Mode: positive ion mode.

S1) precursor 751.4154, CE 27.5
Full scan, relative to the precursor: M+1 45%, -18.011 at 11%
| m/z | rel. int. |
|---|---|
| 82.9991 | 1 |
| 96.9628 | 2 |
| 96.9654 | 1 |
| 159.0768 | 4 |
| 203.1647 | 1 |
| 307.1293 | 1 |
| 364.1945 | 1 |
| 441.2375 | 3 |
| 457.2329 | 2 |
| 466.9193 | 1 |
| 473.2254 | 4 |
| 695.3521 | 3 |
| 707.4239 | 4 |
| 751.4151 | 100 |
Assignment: Precursor loses C4H8 to 695.3521. Low-mass fragments fit 159.0768 C6H11N2O3+. Retention 152 s.

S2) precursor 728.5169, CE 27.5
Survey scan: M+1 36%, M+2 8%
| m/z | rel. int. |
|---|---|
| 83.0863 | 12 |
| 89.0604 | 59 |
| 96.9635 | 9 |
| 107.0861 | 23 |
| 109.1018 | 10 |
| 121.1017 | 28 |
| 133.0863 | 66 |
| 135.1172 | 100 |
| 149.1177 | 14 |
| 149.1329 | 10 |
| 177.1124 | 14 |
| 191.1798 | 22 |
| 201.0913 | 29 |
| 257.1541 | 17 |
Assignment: Tentative composition C36H74NO13+. This spectrum alone may not be enough to confirm it. Retention 150 s.
Peaks: m/z 83.0863 C6H11+; m/z 89.0604 C4H9O2+; m/z 107.0861 C8H11+; m/z 109.1018 C8H13+; m/z 121.1017 C9H13+; m/z 133.0863 C6H13O3+; m/z 135.1172 C10H15+; m/z 149.1177 C7H17O3+; m/z 149.1329 C11H17+; m/z 177.1124 C8H17O4+; m/z 191.1798 C14H23+; m/z 201.0913 C13H13O2+; m/z 257.1541 C17H21O2+
Candidates for C36H70O13 [M+NH4]+, with the chance of each: CCCCCCCCCC(=O)OCCOCCOCCOCCOCCOCCOCCOCCOCCOCCOC(=O)CCCCC, p=12%; CCCCC(CC)C(=O)OCCOCCOCCOCCOCCOCCOCCOCCOCCOCCOC(=O)C(CC)CCCC, p=8%; CCCCCCCC(=O)OCCOCCOCCOCCOCCOCCOCCOCCOCCOCCOC(=O)C(CC)CCCC, p=4%; other, p=76%

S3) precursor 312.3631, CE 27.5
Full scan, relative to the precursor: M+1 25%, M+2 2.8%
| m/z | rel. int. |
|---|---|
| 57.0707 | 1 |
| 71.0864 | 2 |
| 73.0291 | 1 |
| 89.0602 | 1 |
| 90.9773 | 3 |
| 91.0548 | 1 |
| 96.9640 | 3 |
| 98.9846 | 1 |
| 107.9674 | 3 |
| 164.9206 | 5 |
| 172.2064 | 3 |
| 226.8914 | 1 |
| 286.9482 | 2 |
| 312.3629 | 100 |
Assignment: Low-mass fragments fit 172.2064 C11H26N+, 91.0548 C7H7+, 89.0602 C4H9O2+, 73.0291 C3H5O2+. Retention 152 s.

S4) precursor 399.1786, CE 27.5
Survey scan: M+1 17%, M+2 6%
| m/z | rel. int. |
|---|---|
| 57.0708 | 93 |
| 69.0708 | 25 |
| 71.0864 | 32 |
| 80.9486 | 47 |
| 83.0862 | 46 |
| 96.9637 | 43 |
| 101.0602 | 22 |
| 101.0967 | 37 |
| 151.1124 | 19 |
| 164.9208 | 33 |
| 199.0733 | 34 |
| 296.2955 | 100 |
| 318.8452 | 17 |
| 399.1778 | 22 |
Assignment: Ion formula C18H32KO7+; adduct and structure open. This ion alone may not settle the call. Retention 149 s.

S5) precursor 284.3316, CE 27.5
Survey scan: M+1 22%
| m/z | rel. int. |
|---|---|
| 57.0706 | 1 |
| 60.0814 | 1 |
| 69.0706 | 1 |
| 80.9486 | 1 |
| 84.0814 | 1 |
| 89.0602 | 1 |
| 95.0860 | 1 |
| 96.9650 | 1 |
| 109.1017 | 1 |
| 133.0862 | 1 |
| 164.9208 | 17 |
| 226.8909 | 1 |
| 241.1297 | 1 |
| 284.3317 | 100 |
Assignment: Tentative composition C19H42N+. This spectrum alone may not be enough to confirm it. Retention 150 s.

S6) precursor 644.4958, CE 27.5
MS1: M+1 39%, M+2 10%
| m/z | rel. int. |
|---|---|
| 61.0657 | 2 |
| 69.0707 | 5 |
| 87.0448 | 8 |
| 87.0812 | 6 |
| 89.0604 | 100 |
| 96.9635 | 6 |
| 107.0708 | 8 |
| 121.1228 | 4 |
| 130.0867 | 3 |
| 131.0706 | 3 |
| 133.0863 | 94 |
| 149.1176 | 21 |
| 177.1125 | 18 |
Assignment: [M+NH4]+ of C32H66O11; a weak lead is CCCCCCCCCCCCOCCOCCOCCOCCOCCOCCOCCOCCOCCOCCO or something close to it. Retention 151 s.
Peaks: m/z 69.0707 C5H9+; m/z 87.0448 C4H7O2+; m/z 87.0812 C5H11O+; m/z 89.0604 C4H9O2+; m/z 107.0708 C4H11O3+; m/z 133.0863 C6H13O3+; m/z 149.1176 C7H17O3+; m/z 177.1125 C8H17O4+
Candidates for C32H66O11 [M+NH4]+, with the chance of each: CCCCCCCCCCCCOCCOCCOCCOCCOCCOCCOCCOCCOCCOCCO, p=54%; other, p=46%

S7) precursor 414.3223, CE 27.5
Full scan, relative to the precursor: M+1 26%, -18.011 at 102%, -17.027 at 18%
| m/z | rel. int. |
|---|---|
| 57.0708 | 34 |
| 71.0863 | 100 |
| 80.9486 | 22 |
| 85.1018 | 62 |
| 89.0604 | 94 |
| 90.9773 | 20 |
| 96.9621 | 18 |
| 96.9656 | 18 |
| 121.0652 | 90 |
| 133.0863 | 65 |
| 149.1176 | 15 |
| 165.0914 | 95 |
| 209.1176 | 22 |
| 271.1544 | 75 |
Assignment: [M+NH4]+ of C23H40O5; a weak lead is nonoxynol 4, CCCCCCCCCc1ccc(OCCOCCOCCOCCO)cc1 or something close to it. Retention 152 s.
Peaks: m/z 57.0708 C4H9+; m/z 71.0863 C5H11+; m/z 85.1018 C6H13+; m/z 121.0652 C8H9O+; m/z 149.1176 C7H17O3+; m/z 165.0914 C10H13O2+; m/z 209.1176 C12H17O3+; m/z 271.1544 C14H23O5+
Candidates for C23H40O5 [M+NH4]+, with the chance of each: CCCCCCC(C)(C)c1ccc(OCCOCCOCCOCCO)cc1, p=30%; nonoxynol 4, CCCCCCCCCc1ccc(OCCOCCOCCOCCO)cc1, p=15%; other, p=55%

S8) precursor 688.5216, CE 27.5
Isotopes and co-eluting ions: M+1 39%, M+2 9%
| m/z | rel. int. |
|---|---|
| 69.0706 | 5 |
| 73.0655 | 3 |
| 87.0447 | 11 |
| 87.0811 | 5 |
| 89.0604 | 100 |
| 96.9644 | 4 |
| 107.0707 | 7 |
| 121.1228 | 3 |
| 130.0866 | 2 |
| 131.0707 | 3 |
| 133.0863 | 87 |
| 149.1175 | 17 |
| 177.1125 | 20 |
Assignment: Likely formula C34H70O12 ([M+NH4]+, ion C34H74NO12+). Retention 149 s.
Peaks: m/z 69.0706 C5H9+; m/z 87.0447 C4H7O2+; m/z 87.0811 C5H11O+; m/z 89.0604 C4H9O2+; m/z 107.0707 C4H11O3+; m/z 133.0863 C6H13O3+; m/z 149.1175 C7H17O3+; m/z 177.1125 C8H17O4+
Candidates for C34H70O12 [M+NH4]+, with the chance of each: CCCCCCCCCCCCOCCOCCOCCOCCOCCOCCOCCOCCOCCOCCOCCO, p=36%; CCCCCCCCCCC(C)OCCOCCOCCOCCOCCOCCOCCOCCOCCOCCOCCO (in silico), p=4%; other, p=60%

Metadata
Organism or sample type: Homo sapiens
Mass spectrometer: Thermo Q Exactive Orbitrap
Preparation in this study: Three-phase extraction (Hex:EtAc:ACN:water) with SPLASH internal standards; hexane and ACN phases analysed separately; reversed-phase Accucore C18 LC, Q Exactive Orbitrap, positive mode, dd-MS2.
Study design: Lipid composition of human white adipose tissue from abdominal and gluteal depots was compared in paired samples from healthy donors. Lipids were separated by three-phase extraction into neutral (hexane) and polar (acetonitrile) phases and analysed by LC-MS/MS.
Sample: extract: acetonitrile phase (polar lipids); clinical group: healthy; material: adipose tissue; sample source: Gluteal WAT
Title: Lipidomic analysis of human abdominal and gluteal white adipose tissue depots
